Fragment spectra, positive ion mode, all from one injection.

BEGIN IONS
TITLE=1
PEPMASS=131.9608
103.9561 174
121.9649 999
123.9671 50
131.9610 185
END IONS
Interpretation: Likely inorganic or metal-containing ion. A better scan would help confirm this. Eluted at 593 s.

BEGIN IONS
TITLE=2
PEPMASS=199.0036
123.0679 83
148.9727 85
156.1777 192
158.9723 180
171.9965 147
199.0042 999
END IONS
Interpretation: Likely inorganic or metal-containing ion. A better scan would help confirm this. Eluted at 593 s.

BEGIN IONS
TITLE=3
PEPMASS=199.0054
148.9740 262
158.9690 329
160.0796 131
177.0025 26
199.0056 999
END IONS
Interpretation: Likely inorganic or metal-containing ion. A better scan would help confirm this. Eluted at 594 s.

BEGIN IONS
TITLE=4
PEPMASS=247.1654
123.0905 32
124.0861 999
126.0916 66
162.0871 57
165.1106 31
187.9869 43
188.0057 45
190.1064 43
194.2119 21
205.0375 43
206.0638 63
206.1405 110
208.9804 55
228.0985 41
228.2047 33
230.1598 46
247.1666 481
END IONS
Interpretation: Best ion formula, uncertain: C12H19N6+. A better scan would help confirm this. Eluted at 597 s.
Peak formulas, by exact mass: 247.1666: C12H19N6+ (precursor); 206.1405: C10H16N5+; 124.0861: C6H10N3+

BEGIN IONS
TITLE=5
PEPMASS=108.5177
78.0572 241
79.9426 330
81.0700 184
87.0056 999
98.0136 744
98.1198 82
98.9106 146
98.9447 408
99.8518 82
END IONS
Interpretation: Likely inorganic or metal-containing ion. A better scan would help confirm this. Eluted at 599 s.

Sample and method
Organism: Homo sapiens
Mass spectrometer: maXis
Run details: material: saliva; extract: methanol-water (4:1); clinical group: severe dental caries; dentition stage: Mixed; method: C18 reverse phase, ESI positive, maXis
Title: Children Saliva
